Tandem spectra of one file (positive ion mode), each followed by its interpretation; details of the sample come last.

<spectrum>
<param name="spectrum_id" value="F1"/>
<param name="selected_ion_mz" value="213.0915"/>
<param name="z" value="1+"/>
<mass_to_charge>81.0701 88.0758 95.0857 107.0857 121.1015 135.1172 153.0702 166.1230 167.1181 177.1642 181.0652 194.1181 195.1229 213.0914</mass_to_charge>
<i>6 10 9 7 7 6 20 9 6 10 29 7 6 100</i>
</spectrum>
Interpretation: Mass differences fit CH4O to 181.0652, C2H4O2 to 153.0702. Low-mass fragments fit 167.1181 C9H15N2O+, 166.1230 C10H16NO+, 135.1172 C10H15+, 107.0857 C8H11+, 88.0758 C4H10NO+, 81.0701 C6H9+. No formula scored well. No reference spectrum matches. RT 3.0 min.

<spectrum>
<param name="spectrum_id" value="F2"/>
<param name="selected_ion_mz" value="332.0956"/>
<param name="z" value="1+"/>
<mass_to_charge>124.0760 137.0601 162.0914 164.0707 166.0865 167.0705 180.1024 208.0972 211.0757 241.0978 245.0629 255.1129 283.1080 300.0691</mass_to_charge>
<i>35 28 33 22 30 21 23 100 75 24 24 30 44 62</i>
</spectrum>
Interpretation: Mass differences fit CH4O to 300.0691. Low-mass fragments fit 124.0760 C7H10NO+. Ranked ion formulas (unconfirmed): C17H18NO4S+, score 0.34. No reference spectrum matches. RT 3.0 min.

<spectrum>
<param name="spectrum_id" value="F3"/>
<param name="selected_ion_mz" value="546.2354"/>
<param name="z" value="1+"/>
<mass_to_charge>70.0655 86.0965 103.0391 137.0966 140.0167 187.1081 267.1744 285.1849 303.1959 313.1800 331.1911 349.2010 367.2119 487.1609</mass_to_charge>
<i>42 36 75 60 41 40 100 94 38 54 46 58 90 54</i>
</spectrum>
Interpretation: Mass differences fit C3H9N to 487.1609. Low-mass fragments fit 137.0966 C9H13O+, 103.0391 C4H7O3+, 86.0965 C5H12N+, 70.0655 C4H8N+. Commonly read as 86.0965 (leucine or isoleucine immonium), 70.0655 (proline immonium), though other structures fit. Ranked ion formulas (unconfirmed): C28H36NO10+, score 0.36. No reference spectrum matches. RT 2.9 min.

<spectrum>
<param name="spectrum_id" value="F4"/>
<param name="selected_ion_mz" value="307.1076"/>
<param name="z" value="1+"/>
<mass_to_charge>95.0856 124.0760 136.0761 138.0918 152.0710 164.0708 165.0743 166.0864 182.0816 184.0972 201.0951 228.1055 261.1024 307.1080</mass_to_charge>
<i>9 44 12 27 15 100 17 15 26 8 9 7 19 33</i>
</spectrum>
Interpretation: Ion formula probably C18H15N2O3+. RT 2.9 min.
Assigned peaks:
m/z 136.0761 C8H10NO+
m/z 152.0710 C8H10NO2+
m/z 164.0708 C9H10NO2+
m/z 261.1024 C17H13N2O+ (CH2O2 lost)
m/z 307.1080 C18H15N2O3+ precursor

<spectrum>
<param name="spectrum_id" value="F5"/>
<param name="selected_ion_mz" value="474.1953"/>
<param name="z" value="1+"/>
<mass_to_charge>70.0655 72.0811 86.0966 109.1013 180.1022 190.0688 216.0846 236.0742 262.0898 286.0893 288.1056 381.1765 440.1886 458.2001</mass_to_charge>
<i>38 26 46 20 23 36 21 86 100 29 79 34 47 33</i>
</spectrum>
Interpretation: Low-mass fragments fit 109.1013 C8H13+, 86.0966 C5H12N+, 72.0811 C4H10N+, 70.0655 C4H8N+. Commonly read as 86.0966 (leucine or isoleucine immonium), 70.0655 (proline immonium), though other structures fit. Ranked ion formulas (unconfirmed): C19H33NNaO11+, score 0.50; C25H32NO6S+, score 0.27. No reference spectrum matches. RT 3.0 min.

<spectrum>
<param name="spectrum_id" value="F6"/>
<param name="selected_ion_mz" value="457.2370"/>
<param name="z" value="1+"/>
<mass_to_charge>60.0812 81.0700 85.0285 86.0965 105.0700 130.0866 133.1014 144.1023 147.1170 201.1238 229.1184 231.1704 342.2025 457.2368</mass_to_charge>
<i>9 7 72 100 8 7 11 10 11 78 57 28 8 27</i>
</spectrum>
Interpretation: Low-mass fragments fit 147.1170 C11H15+, 144.1023 C7H14NO2+, 133.1014 C10H13+, 130.0866 C6H12NO2+, 105.0700 C8H9+, 86.0965 C5H12N+, 85.0285 C4H5O2+, 81.0700 C6H9+, 60.0812 C3H10N+. Commonly read as 86.0965 (leucine or isoleucine immonium), 85.0285 (the acylcarnitine marker), though other structures fit. Ranked ion formulas (unconfirmed): C22H37N2O6S+, score 0.32. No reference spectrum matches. RT 2.9 min.

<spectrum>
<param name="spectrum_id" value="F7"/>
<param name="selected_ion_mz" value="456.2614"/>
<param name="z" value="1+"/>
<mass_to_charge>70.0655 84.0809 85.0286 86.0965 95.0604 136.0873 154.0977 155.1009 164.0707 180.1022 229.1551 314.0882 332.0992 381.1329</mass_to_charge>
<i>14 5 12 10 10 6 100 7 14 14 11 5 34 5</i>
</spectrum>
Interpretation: Low-mass fragments fit 154.0977 C7H12N3O+, 136.0873 C7H10N3+, 95.0604 C5H7N2+, 86.0965 C5H12N+, 85.0286 C4H5O2+, 84.0809 C5H10N+, 70.0655 C4H8N+. No formula scored well. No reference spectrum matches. RT 3.0 min.

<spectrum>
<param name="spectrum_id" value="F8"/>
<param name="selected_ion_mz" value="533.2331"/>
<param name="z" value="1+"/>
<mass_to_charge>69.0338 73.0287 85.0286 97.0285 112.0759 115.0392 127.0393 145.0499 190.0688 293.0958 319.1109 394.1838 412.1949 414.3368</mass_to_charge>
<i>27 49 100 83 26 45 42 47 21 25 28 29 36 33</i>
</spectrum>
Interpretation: Low-mass fragments fit 145.0499 C6H9O4+, 127.0393 C6H7O3+, 115.0392 C5H7O3+, 112.0759 C6H10NO+, 97.0285 C5H5O2+, 85.0286 C4H5O2+, 73.0287 C3H5O2+, 69.0338 C4H5O+. Ranked ion formulas (unconfirmed): C27H37N2O7S+, score 0.14. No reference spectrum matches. RT 2.9 min.

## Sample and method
Sample origin: Homo sapiens
MS platform: Q Exactive
Preparation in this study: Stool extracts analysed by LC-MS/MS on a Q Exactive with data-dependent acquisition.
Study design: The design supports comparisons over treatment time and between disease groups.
Sample metadata: clinical group: inflammatory bowel disease; material: feces; time: week 0
Study: Untargeted Metabolomics Samples UCSD
Repository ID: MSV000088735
